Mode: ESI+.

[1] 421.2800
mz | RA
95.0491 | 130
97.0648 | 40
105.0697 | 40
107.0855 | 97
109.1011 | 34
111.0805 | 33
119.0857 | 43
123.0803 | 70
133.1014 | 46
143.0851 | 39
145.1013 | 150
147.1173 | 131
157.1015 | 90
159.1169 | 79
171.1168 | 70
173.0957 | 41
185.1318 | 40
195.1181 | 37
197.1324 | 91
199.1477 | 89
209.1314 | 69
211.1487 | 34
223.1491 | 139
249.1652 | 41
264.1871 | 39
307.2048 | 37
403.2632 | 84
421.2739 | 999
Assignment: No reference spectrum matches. Tentative formulas, best first: C21H41O8+, score 0.76. If right, neutral C21H40O8, [M+H]+. If C21H41O8+: peaks explained: 223.1491 C17H19+, 211.1487 C16H19+, 209.1314 C16H17+, 199.1477 C15H19+, 197.1324 C15H17+, 185.1318 C14H17+, 173.0957 C12H13O+, 171.1168 C13H15+, 159.1169 C12H15+, 157.1015 C12H13+, 147.1173 C11H15+, 145.1013 C11H13+, 143.0851 C11H11+, 133.1014 C10H13+, 123.0803 C8H11O+, 119.0857 C9H11+, 111.0805 C7H11O+, 109.1011 C8H13+, 107.0855 C8H11+, 105.0697 C8H9+, 97.0648 C6H9O+, 95.0491 C6H7O+. Elutes at 267 s.

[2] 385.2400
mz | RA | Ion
95.0857 | 184 | C7H11+
99.0805 | 266 | C6H11O+
109.1013 | 214 | C8H13+
121.1014 | 256 | C9H13+
133.1011 | 189 | C10H13+
135.0802 | 260 | C9H11O+
137.0961 | 267 | C9H13O+
145.1013 | 343 | C11H13+
147.1168 | 444 | C11H15+
151.1121 | 199 | C10H15O+
157.1012 | 234 | C12H13+
159.1169 | 288 | C12H15+
161.1327 | 188 | C12H17+
171.1171 | 239 | C13H15+
179.1067 | 213 | C11H15O2+
187.1117 | 360 | C13H15O+ (C11H18O3 lost)
189.1277 | 321 | C13H17O+ (C11H16O3 lost)
209.1327 | 204 | C16H17+ (C8H16O4 lost)
223.1477 | 266 | C17H19+ (C7H14O4 lost)
251.1432 | 193 | C18H19O+ (C6H14O3 lost)
291.1735 | 178 | C21H23O+ (C3H10O3 lost)
307.2059 | 384 | C22H27O+ (C2H6O3 lost)
325.2165 | 804 | C22H29O2+ (C2H4O2 lost)
339.2323 | 369 | C23H31O2+ (CH2O2 lost)
343.2266 | 289 | C22H31O3+ (C2H2O lost)
349.2154 | 261 | C24H29O2+ (2 H2O lost)
367.2271 | 750 | C24H31O3+ (H2O lost)
385.2387 | 999 | C24H33O4+ (precursor)
Assignment: Tentative composition C24H33O4+. (p = 0.79). Elutes at 264 s.

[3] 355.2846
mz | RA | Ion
79.0543 | 176 | C6H7+
81.0701 | 999 | C6H9+
83.0858 | 372 | C6H11+
93.0700 | 238 | C7H9+
95.0855 | 996 | C7H11+
97.1014 | 223 | C7H13+
105.0701 | 159 | C8H9+
107.0854 | 290 | C8H11+
109.1013 | 797 | C8H13+
119.0858 | 241 | C9H11+
121.1011 | 470 | C9H13+
123.1170 | 463 | C9H15+
133.1011 | 229 | C10H13+
135.1167 | 273 | C10H15+
137.1323 | 230 | C10H17+
147.1167 | 189 | C11H15+
149.1326 | 291 | C11H17+
151.1479 | 119 | C11H19+
161.1325 | 354 | C12H17+ (C9H22O4 lost)
163.1484 | 255 | C12H19+ (C9H20O4 lost)
165.1640 | 115 | C12H21+ (C9H18O4 lost)
175.1483 | 254 | C13H19+ (C8H20O4 lost)
179.1798 | 100 | C13H23+ (C8H16O4 lost)
189.1641 | 210 | C14H21+ (C7H18O4 lost)
199.0720 | 185 | 
245.2265 | 983 | C18H29+ (C3H10O4 lost)
263.2372 | 954 | C18H31O+ (C3H8O3 lost)
337.2736 | 581 | C21H37O3+ (H2O lost)
Assignment: Ion C21H39O4+, likely [M+H]+ of C21H38O4; structure open. (p = 0.95). Elutes at 312 s.

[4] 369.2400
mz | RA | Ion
83.0494 | 157 | C5H7O+
107.0855 | 58 | C8H11+
119.0857 | 46 | C9H11+
121.1014 | 44 | C9H13+
123.0804 | 168 | C8H11O+
135.0808 | 47 | C9H11O+
137.0958 | 90 | C9H13O+
159.1171 | 62 | C12H15+
171.1173 | 48 | C13H15+ (C11H18O3 lost)
173.1328 | 63 | C13H17+ (C11H16O3 lost)
187.1482 | 72 | C14H19+ (C10H14O3 lost)
199.1479 | 41 | C15H19+ (C9H14O3 lost)
203.1432 | 46 | C14H19O+ (C10H14O2 lost)
205.1590 | 56 | C14H21O+ (C10H12O2 lost)
269.1892 | 54 | C19H25O+ (C5H8O2 lost)
299.2368 | 79 | C21H31O+ (C3H2O2 lost)
309.2218 | 76 | C22H29O+ (C2H4O2 lost)
327.2318 | 999 | C22H31O2+ (C2H2O lost)
341.2478 | 56 | C23H33O2+ (CO lost)
351.2310 | 79 | C24H31O2+ (H2O lost)
369.2436 | 247 | C24H33O3+ (precursor)
Assignment: [M+H-H2O]+ of C24H34O4; a weak lead is Medroxyprogesterone acetate, CC(=O)OC1(C(C)=O)CCC2C3CC(C)C4=CC(=O)CCC4(C)C3CCC21C or something close to it. Class: Steroids and steroid derivatives. (p = 0.64). Elutes at 230 s.
Chance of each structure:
  Medroxyprogesterone acetate, CC(=O)OC1(C(C)=O)CCC2C3CC(C)C4=CC(=O)CCC4(C)C3CCC21C as [M+H-H2O]+ (0.18)
  CC(=O)OC1(C)C(=O)CCC2C3CC(C)C4=CC(=O)CCC4(C)C3CCC21C as [M+H-H2O]+ (0.06)
  COC1=CC2=C(C=O)CC3C(CCC4(C)C(C(C)=O)=C(C)CC34)C2(C)CC1 as [M+H]+ (0.05)
  Hexanorcucurbitacin F, CC(=O)C1C(O)CC2(C)C3CC=C4C(CC(O)C(O)C4(C)C)C3(C)C(=O)CC12C as [M+H-2H2O]+ (0.05)
  CC(=O)C1=CCC2(C)C3CC=C4C(CCC(=O)C4(C)C)C3(C)C(=O)CC12C as [M+H]+ (in silico) (0.03)
  other (0.63)

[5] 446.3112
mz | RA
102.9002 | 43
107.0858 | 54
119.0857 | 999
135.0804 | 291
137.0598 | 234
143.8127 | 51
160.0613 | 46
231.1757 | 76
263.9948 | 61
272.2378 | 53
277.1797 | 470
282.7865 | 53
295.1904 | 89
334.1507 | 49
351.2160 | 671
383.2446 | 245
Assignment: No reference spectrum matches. No formula scored well. Fragments with one fitting formula: 119.0857 C9H11+, 107.0858 C8H11+. Elutes at 279 s.

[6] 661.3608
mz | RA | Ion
85.0284 | 124 | C4H5O2+
90.0964 | 53 | 
111.0805 | 999 | C7H11O+
123.0804 | 234 | C8H11O+
135.0809 | 71 | C9H11O+
137.0956 | 69 | C9H13O+
139.0756 | 291 | C8H11O2+
159.1173 | 89 | C12H15+
179.9779 | 62 | 
183.1178 | 84 | C14H15+
187.1121 | 85 | C13H15O+
189.1276 | 320 | C13H17O+
203.1419 | 67 | 
215.1440 | 75 | C15H19O+
316.3496 | 65 | 
327.1956 | 79 | C21H27O3+
369.2072 | 104 | C23H29O4+
481.2953 | 145 | C30H41O5+ (C6H12O6 lost)
Assignment: Tentative composition C36H53O11+. This ion alone may not settle the call. (p = 0.56). Elutes at 228 s.

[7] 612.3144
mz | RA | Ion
81.0701 | 110 | C6H9+
95.0856 | 103 | C7H11+
121.1016 | 41 | C9H13+
335.2580 | 999 | C21H35O3+
Assignment: Tentative composition C27H51NO12P+. This ion alone may not settle the call. (p = 0.86). Elutes at 277 s.

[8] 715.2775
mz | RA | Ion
117.0337 | 65 | C8H5O+
137.0598 | 278 | C8H9O2+
145.0285 | 380 | C9H5O2+
151.0756 | 46 | C9H11O2+
177.0548 | 999 | C10H9O3+
189.0912 | 59 | C12H13O2+
203.1068 | 75 | C13H15O2+
247.0603 | 47 | C13H11O5+
Assignment: Tentative composition C40H43O12+. Class: Dibenzylbutane lignans. (p = 0.88). Elutes at 291 s.

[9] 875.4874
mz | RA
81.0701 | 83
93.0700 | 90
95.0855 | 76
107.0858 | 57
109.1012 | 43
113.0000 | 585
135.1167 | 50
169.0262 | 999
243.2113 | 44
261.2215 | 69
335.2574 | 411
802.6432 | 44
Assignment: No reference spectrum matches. No formula scored well. Fragments with one fitting formula: 107.0858 C8H11+, 95.0855 C7H11+, 93.0700 C7H9+, 81.0701 C6H9+. Elutes at 300 s.

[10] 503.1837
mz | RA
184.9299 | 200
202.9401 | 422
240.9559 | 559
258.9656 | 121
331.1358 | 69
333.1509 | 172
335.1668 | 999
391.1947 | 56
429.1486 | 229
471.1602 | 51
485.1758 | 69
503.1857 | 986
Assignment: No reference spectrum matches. Tentative formulas, best first: C21H37NaO8PS+, score 0.08. Elutes at 311 s.

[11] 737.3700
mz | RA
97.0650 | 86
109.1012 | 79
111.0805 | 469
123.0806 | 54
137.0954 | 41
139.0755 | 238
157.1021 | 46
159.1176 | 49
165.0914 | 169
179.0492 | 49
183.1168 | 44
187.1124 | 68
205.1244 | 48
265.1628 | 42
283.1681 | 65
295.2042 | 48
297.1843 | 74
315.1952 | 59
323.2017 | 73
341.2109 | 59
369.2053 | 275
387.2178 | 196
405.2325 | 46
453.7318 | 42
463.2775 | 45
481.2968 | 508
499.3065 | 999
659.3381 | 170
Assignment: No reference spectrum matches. Tentative formulas, best first: C45H53O9+, score 0.38; C33H57N2O16+, score 0.12. Fragments with one fitting formula: 123.0806 C8H11O+, 111.0805 C7H11O+, 109.1012 C8H13+, 97.0650 C6H9O+. Elutes at 205 s.

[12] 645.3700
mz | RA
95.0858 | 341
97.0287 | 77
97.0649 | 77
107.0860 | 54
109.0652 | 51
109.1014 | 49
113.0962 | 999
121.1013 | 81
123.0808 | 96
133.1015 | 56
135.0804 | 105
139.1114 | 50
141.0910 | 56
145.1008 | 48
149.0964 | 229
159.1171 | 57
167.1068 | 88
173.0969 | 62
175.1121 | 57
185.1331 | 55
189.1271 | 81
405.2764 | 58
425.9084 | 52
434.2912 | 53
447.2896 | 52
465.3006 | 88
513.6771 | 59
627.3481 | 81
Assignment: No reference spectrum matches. No formula scored well. Fragments with one fitting formula: 159.1171 C12H15+, 149.0964 C10H13O+, 133.1015 C10H13+, 123.0808 C8H11O+, 121.1013 C9H13+, 113.0962 C7H13O+, 109.0652 C7H9O+, 107.0860 C8H11+, 97.0649 C6H9O+, 97.0287 C5H5O2+, 95.0858 C7H11+. Elutes at 212 s.

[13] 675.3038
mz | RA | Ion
335.1026 | 67 | C19H15N2O4+
339.1342 | 261 | C19H19N2O4+
354.1202 | 68 | C16H20NO8+
355.1298 | 203 | C19H19N2O5+
367.1294 | 468 | C20H19N2O5+
488.1825 | 105 | C27H26N3O6+ (C9H17NO3 lost)
492.2127 | 72 | C27H30N3O6+ (C9H13NO3 lost)
520.2080 | 999 | C28H30N3O7+ (C8H13NO2 lost)
552.2346 | 247 | C29H34N3O8+ (C7H9NO lost)
Assignment: Ion C36H43N4O9+, likely [M+H]+ of C36H42N4O9; structure open. (p = 0.86). Elutes at 216 s.

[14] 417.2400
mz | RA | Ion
79.0547 | 59 | C6H7+
81.0700 | 383 | C6H9+
91.0544 | 57 | C7H7+
93.0702 | 87 | C7H9+
95.0856 | 428 | C7H11+
97.1017 | 45 | C7H13+
98.9842 | 341 | H4O4P+
105.0700 | 52 | C8H9+
107.0856 | 84 | C8H11+
109.1013 | 303 | C8H13+
112.9994 | 42 | CH6O4P+
119.0856 | 56 | C9H11+
121.1017 | 49 | C9H13+
123.1169 | 77 | C9H15+
133.0649 | 46 | C9H9O+
133.1015 | 56 | C10H13+
134.1308 | 43 | 
149.1323 | 51 | C11H17+
151.1482 | 57 | C11H19+
155.0104 | 999 | C3H8O5P+
161.1319 | 69 | C12H17+
163.1485 | 88 | C12H19+
169.0263 | 79 | C4H10O5P+
175.1486 | 51 | C13H19+
245.2266 | 181 | C18H29+ (C3H9O6P lost)
263.2372 | 337 | C18H31O+ (C3H7O5P lost)
283.0298 | 44 | 
Assignment: Tentative composition C21H38O6P+. (p = 0.64). Elutes at 310 s.
Chance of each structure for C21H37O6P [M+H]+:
  CPA(18:2(9Z,12Z)/0:0), CCCCCC=CCC=CCCCCCCCC(=O)OCC1COP(=O)(O)O1 (0.43)
  other (0.57)

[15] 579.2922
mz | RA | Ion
79.0548 | 44 | C6H7+
81.0701 | 295 | C6H9+
93.0699 | 124 | C7H9+
95.0856 | 286 | C7H11+
98.9841 | 383 | H4O4P+
107.0856 | 58 | C8H11+
109.1014 | 150 | C8H13+
121.1011 | 66 | C9H13+
123.1168 | 112 | C9H15+
133.1012 | 56 | C10H13+
149.1323 | 42 | C11H17+
155.0105 | 999 | C3H8O5P+
175.1472 | 42 | C13H19+
245.2264 | 67 | C18H29+
261.2211 | 49 | C18H29O+
263.2374 | 231 | C18H31O+
317.0627 | 67 | C9H18O10P+
337.2734 | 634 | C21H37O3+
Assignment: Tentative composition C27H48O11P+. Class: Glycerophospholipids. (p = 0.81). Elutes at 288 s.

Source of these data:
Species: Cucumis melo
MS platform: q-exactive
Study design: Melon seeds were treated with Bacillus subtilis 3610 or left untreated, and the metabolome of the resulting adult plants was sampled by part (leaf, stem, root) for 3D molecular cartography. The design compares bacterized and control plants within each plant part.
This injection: material: stem; time: 45 days plant; treatment: untreated seeds (control)
Project: Bacterized plants 2 - control and 3610
